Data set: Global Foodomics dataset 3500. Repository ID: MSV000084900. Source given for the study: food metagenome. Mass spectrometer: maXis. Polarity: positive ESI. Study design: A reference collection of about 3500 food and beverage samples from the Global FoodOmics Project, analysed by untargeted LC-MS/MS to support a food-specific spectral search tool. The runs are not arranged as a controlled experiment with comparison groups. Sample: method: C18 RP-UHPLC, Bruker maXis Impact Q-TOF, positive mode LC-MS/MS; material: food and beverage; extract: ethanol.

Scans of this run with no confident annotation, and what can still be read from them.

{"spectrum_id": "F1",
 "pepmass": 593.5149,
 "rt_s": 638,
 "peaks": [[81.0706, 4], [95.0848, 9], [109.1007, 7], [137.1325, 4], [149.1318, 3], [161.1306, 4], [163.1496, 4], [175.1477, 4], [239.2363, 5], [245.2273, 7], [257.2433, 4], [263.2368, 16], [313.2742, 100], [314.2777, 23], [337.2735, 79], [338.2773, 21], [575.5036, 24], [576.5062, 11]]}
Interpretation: Peaks explained: 575.5036 C37H67O4+, 337.2735 C21H37O3+, 313.2742 C19H37O3+, 263.2368 C18H31O+. Tentative composition C37H69O5+.

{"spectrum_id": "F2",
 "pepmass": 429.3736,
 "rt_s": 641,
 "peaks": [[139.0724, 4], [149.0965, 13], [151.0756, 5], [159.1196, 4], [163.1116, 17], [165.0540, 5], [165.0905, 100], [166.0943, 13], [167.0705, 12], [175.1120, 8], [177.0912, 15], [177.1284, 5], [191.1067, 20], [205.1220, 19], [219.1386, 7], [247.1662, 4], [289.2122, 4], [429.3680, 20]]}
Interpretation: Main product ions: 191.1067 C12H15O2+, 165.0905 C10H13O2+. Likely formula C29H48O2 ([M+H]+, ion C29H49O2+). Confidence 0.72.
Possible structures for C29H48O2 [M+H]+ (probability): C=C(C)CCCC(C)CCCC(C)CCCC1(C)CCc2c(C)c(O)c(C)c(C)c2O1 0.30; C=C(C)C(CCC(C)CCCC(C)C)CCC1(C)CCc2c(C)c(O)c(C)c(C)c2O1 0.03; something else 0.67

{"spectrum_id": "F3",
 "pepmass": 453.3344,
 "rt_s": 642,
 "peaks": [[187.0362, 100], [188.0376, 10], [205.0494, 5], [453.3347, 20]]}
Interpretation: Tentative composition C28H46NaO3+. Confidence 0.58.
Possible structures for C28H46O3 [M+Na]+ (probability): Cc1c(O)cc2c(c1C=O)OC(C)(CCCC(C)CCCC(C)CCCC(C)C)CC2 0.11; Cc1cc(O)c(C=O)c2c1OC(C)(CCCC(C)CCCC(C)CCCC(C)C)CC2 0.10; CC(=O)c1c(O)ccc2c1OC(C)(CCCC(C)CCCC(C)CCCC(C)C)CC2 0.06; CC(=O)c1cc2c(cc1O)OC(C)(CCCC(C)CCCC(C)CCCC(C)C)CC2 0.04; something else 0.69

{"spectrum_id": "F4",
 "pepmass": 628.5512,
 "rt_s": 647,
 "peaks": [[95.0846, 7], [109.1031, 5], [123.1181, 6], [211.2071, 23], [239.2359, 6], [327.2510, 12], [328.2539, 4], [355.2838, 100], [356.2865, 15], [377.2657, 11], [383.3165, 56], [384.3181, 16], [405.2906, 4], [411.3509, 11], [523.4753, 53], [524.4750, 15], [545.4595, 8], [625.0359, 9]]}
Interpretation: Ion formula C37H74NO6+; adduct and structure open.

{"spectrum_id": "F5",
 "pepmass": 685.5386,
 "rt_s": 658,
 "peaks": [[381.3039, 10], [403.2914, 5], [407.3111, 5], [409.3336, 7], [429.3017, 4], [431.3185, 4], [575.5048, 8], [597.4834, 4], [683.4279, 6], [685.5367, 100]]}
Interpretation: Tentative composition C41H74NaO6+. A better scan would help confirm this.

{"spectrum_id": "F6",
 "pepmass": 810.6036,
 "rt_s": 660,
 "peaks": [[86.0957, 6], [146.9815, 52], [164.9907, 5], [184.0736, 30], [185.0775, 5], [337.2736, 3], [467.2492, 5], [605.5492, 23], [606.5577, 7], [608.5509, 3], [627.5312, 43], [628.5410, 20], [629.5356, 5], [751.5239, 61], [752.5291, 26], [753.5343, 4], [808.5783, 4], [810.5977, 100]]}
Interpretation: Tentatively the lipid PC 38:4 (C46H84NO8P, [M+H]+). A better scan would help confirm this. Confidence 0.69.

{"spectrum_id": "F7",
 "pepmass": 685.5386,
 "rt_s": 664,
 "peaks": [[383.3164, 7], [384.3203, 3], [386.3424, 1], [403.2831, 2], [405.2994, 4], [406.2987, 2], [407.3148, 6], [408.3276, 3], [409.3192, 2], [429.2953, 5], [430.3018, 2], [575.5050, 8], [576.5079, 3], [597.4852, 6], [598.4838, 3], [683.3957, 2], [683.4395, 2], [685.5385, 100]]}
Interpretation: Assigned ions: 429.2953 C25H42NaO4+, 407.3148 C25H43O4+, 405.2994 C25H41O4+. Ion formula C41H74NaO6+; adduct and structure open.

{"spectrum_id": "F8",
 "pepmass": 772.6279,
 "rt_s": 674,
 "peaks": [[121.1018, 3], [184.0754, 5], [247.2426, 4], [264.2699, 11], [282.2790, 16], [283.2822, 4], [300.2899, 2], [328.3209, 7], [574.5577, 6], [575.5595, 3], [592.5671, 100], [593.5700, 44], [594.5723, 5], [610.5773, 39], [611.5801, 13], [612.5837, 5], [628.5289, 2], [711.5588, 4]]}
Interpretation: Peaks explained: 610.5773 C38H76NO4+, 592.5671 C38H74NO3+. Likely formula C44H85NO9 ([M+H]+, ion C44H86NO9+). Confidence 0.99.

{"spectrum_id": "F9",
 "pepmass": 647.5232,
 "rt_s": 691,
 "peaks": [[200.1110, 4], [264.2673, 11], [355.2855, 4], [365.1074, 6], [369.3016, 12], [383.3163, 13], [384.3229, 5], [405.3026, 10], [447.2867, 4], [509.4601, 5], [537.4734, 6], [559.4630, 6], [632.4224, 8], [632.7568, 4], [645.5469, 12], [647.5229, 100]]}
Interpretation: Ion formula C38H72NaO6+; adduct and structure open. A better scan would help confirm this.

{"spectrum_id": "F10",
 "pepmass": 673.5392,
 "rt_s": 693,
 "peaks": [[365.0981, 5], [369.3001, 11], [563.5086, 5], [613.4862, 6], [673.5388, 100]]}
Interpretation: Ion formula C40H74NaO6+; adduct and structure open. A better scan would help confirm this.

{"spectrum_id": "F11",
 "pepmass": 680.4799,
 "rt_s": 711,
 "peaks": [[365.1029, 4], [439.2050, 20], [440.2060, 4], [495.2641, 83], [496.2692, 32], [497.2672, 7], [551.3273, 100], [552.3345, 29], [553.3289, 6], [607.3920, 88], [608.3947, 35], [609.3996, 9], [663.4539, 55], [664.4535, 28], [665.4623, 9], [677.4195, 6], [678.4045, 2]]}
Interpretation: Peaks explained: 607.3920 C38H56O4P+, 551.3273 C34H48O4P+, 495.2641 C30H40O4P+. [M+NH4]+ of C42H63O4P, probably Tris(2,4-di-tert-butylphenyl)phosphate, CC(C)(C)c1ccc(OP(=O)(Oc2ccc(C(C)(C)C)cc2C(C)(C)C)Oc2ccc(C(C)(C)C)cc2C(C)(C)C)c(C(C)(C)C)c1. Class: Organic phosphoric acids and derivatives. Confidence 0.80.
Possible structures for C42H63O4P [M+NH4]+ (probability): Tris(2,4-di-tert-butylphenyl)phosphate, CC(C)(C)c1ccc(OP(=O)(Oc2ccc(C(C)(C)C)cc2C(C)(C)C)Oc2ccc(C(C)(C)C)cc2C(C)(C)C)c(C(C)(C)C)c1 0.80; something else 0.20

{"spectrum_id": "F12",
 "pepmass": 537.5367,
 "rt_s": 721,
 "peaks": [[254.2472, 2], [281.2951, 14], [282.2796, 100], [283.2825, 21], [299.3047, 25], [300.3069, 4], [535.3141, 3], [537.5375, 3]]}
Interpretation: Fragments: 299.3047 C18H39N2O+, 282.2796 C18H36NO+. [M+H]+ of C34H68N2O2; a weak lead is N-[2-(hexadecanoylamino)ethyl]hexadecanamide, CCCCCCCCCCCCCCCC(=O)NCCNC(=O)CCCCCCCCCCCCCCC or something close to it. Confidence 0.68.
Possible structures for C34H68N2O2 [M+H]+ (probability): N-[2-(hexadecanoylamino)ethyl]hexadecanamide, CCCCCCCCCCCCCCCC(=O)NCCNC(=O)CCCCCCCCCCCCCCC 0.68; something else 0.32

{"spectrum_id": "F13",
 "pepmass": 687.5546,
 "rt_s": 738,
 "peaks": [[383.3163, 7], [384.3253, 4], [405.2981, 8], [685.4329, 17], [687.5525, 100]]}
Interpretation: Ion formula C41H76NaO6+; adduct and structure open. A better scan would help confirm this.

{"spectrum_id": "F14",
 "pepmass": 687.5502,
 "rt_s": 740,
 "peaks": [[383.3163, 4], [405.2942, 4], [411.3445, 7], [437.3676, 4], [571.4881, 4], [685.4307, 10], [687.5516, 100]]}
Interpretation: Fragments: 411.3445 C23H48NaO4+, 383.3163 C23H43O4+. Ion formula C41H76NaO6+; adduct and structure open.

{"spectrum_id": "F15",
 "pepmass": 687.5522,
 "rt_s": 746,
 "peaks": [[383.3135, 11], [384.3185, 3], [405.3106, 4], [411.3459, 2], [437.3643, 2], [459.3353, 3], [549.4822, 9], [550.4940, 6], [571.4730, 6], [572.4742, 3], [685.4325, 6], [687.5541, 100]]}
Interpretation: Tentative composition C41H76NaO6+.

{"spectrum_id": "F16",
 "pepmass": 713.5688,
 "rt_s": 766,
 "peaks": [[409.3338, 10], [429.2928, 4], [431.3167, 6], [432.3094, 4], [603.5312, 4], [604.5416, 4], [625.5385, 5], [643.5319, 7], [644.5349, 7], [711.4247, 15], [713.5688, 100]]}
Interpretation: Ion formula C43H78NaO6+; adduct and structure open. A better scan would help confirm this.

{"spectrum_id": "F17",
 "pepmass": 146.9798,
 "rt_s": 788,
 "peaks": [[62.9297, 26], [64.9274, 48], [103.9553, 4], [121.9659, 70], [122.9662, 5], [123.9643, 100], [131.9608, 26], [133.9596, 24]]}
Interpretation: Likely inorganic or metal-containing ion. Confidence 0.80.
